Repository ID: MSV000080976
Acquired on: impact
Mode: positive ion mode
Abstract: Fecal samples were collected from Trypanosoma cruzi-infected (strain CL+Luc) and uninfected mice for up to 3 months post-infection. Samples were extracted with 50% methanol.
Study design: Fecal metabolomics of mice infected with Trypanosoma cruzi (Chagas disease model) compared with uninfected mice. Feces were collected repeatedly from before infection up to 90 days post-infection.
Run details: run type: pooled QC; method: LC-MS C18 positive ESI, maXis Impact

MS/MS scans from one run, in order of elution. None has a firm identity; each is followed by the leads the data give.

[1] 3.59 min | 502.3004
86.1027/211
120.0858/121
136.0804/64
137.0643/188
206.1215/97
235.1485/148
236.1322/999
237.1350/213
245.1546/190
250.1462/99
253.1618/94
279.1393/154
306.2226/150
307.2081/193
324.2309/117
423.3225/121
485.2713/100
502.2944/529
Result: Tentative formulas, best first: C24H44N3O6S+ (score 0.09, explains 94%). Losses from the precursor: NH3 to 485.2713.

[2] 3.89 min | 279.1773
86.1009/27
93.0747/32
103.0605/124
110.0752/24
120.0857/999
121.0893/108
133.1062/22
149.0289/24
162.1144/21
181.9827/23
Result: Tentative composition C20H23O+. May be an in-source fragment. Some main peaks are unassigned, so the spectrum may be mixed.

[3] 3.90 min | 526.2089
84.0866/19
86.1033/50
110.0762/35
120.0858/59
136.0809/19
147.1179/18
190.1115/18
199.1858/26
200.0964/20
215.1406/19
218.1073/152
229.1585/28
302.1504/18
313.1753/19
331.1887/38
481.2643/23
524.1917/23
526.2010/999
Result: Fragments with one fitting formula: 147.1179 C11H15+.

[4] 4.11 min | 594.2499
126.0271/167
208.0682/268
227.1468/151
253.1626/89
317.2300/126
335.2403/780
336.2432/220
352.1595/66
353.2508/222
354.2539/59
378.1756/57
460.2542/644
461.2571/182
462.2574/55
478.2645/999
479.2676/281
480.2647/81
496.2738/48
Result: C26H44NO10S2+; most likely C26H43NO10S2 as [M+H]+. No structure assigned. Likely class: Steroids and steroid derivatives. Estimated probability 0.84.
Peaks:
- 496.2738 C26H42NO6S+
- 227.1468 C13H23OS+

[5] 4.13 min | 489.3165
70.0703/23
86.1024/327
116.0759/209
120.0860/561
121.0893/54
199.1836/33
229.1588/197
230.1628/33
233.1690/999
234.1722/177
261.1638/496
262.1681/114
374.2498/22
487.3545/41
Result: Tentative composition C31H41N2O3+. This spectrum alone may not be enough to confirm it. Some main peaks are unassigned, so the spectrum may be mixed.

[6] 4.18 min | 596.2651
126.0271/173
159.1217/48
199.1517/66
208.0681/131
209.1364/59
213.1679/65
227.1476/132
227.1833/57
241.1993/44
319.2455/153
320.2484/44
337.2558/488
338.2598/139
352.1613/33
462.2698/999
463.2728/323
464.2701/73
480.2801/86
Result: [M+H]+ of C26H45NO10S2; a weak lead is 3-Sulfocholyltaurine, CC(CCC(=O)NCCS(=O)(=O)O)C1CCC2C3C(O)CC4CC(OS(=O)(=O)O)CCC4(C)C3CC(O)C12C or something close to it. Likely class: Steroids and steroid derivatives. Estimated probability 0.53.
Peaks:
- 241.1993 C15H29S+
- 227.1833 C14H27S+
- 227.1476 C13H23OS+
- 213.1679 C13H25S+
- 209.1364 C13H21S+
- 199.1517 C12H23S+
- 159.1217 C9H19S+
Chance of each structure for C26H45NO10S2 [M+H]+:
- 3-Sulfocholyltaurine, CC(CCC(=O)NCCS(=O)(=O)O)C1CCC2C3C(O)CC4CC(OS(=O)(=O)O)CCC4(C)C3CC(O)C12C, p=40%
- CC(CCC(=O)NCCS(=O)(=O)O)C1CCC2C3C(OS(=O)(=O)O)CC4CC(O)CCC4(C)C3CC(O)C12C, p=13%
- CC(CCC(=O)NCCS(=O)(=O)O)C1CCC2C3C(OS(=O)(=O)O)C(O)C4CC(O)CCC4(C)C3CCC12C, p=6%
- none of these, p=41%

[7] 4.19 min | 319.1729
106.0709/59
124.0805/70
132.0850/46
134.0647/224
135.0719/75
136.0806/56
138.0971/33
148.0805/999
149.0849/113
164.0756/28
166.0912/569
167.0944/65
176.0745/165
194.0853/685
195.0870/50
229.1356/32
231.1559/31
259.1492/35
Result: Tentative formulas, best first: C14H27N2O4S+ (score 0.19, explains 86%).

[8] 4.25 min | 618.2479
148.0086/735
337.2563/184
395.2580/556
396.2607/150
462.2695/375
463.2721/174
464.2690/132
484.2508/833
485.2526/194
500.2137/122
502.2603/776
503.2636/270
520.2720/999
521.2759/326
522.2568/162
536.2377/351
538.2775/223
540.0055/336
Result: Tentative composition C26H46NNaO10PS+. Estimated probability 0.58.
Peaks:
- 520.2720 C26H43NNaO6S+
Chance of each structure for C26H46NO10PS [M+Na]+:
- CC(CCC(=O)NCCS(=O)(=O)O)C1CCC2C3C(O)CC4CC(OP(=O)(O)O)CCC4(C)C3CC(O)C12C, p=15%
- none of these, p=85%

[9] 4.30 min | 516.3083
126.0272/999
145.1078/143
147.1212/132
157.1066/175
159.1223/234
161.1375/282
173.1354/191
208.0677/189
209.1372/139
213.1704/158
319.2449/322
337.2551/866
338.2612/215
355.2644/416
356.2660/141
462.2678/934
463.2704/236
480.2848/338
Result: Losses from the precursor: 2 H2O to 480.2848. Fragments with one fitting formula: 145.1078 C5H13N4O+.

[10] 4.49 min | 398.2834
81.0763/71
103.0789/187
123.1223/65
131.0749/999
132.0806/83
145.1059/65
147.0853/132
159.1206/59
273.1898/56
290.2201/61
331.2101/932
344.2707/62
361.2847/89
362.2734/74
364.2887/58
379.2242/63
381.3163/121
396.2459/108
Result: Tentative formulas, best first: C21H40N3O2S+ (score 0.16, explains 58%).

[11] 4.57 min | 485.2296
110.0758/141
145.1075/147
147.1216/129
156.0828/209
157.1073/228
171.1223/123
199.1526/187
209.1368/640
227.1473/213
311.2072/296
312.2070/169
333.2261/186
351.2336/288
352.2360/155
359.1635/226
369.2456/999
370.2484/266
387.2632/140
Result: Tentative composition C24H38O8P+. Some main peaks are unassigned, so the spectrum may be mixed.

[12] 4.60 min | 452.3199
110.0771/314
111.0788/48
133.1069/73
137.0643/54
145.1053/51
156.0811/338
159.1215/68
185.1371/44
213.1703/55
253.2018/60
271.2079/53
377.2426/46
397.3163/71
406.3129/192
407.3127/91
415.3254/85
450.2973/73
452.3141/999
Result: Losses from the precursor: CH2O2 to 406.3129.

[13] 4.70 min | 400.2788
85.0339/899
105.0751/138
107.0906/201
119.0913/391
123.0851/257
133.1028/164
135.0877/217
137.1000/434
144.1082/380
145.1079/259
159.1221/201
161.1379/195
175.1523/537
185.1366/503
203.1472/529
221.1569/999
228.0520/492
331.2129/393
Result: Fragments with one fitting formula: 145.1079 C5H13N4O+, 133.1028 C10H13+.

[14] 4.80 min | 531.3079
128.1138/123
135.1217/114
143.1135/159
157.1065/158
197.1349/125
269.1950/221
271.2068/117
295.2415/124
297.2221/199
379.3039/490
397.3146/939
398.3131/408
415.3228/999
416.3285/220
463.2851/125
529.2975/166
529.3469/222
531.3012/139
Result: Tentative composition C27H48O8P+. This scan alone may not settle the call. Some main peaks are unassigned, so the spectrum may be mixed.

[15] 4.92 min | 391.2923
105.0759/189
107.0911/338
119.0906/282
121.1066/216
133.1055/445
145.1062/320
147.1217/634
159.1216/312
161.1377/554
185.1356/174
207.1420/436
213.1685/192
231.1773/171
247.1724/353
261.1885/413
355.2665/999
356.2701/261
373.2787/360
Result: Tentative formulas, best first: C21H43O4S+ (score 0.08, explains 83%).

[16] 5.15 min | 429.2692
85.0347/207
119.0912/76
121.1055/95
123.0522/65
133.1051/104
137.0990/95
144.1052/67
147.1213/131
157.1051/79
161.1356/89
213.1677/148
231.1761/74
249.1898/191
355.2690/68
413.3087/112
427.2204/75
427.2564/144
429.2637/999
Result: Tentative composition C26H37O5+. This scan alone may not settle the call.

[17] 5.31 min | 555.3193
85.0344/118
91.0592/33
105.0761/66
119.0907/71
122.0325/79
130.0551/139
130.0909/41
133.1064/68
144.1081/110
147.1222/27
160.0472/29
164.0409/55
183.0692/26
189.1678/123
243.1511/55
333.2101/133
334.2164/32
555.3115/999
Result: No confident match or formula.

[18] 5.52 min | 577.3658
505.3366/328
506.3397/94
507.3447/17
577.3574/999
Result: Tentative formulas, best first: C33H54O6P+ (score 0.10, explains 100%).

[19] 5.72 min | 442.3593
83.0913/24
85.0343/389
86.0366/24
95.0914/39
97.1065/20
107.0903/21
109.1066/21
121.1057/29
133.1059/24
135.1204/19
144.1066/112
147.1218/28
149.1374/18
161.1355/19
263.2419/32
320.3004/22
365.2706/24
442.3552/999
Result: Tentative composition C25H48NO5+. This scan alone may not settle the call.

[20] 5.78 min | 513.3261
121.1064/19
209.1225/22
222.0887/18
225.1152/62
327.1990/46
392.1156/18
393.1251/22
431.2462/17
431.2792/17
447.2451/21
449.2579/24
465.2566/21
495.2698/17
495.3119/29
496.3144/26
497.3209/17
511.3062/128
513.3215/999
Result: Tentative composition C29H46NaO6+. This scan alone may not settle the call.

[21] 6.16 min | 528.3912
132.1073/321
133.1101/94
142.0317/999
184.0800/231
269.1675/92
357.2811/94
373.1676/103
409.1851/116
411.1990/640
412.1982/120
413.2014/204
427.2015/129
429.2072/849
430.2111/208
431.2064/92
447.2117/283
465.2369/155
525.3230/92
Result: No annotation.

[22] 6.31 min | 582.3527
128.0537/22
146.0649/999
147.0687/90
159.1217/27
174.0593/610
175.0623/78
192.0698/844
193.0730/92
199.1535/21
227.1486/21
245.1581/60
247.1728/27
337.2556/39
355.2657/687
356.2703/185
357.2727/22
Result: Tentative composition C30H50N3O6S+. What was isolated is the M+2 isotope of that ion. Estimated probability 0.51.

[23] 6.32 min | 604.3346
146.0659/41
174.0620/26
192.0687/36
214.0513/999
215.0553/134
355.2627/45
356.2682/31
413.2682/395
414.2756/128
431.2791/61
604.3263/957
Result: Tentative composition C34H47NNaO7+. Estimated probability 0.64.
Peaks:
- 604.3263 C34H47NNaO7+ (precursor)
- 214.0513 C12H8NO3+
Chance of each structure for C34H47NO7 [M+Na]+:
- CC(CCC(=O)O)C1CCC2C3C(O)CC4CC(OC(=O)CC5C(=O)Nc6ccccc65)CCC4(C)C3CC(O)C12C (in silico), p=23%
- none of these, p=77%

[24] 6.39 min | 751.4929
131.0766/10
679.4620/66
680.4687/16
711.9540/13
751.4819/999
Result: Tentative composition C36H72NaO14+. This ion alone may not settle the call. Estimated probability 0.69.

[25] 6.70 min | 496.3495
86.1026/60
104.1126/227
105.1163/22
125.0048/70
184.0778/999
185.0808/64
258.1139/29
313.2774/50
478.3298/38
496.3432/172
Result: Tentative formulas, best first: C24H50NO9+ (score 0.27, explains 51%); C28H50NO4S+ (score 0.15, explains 60%).
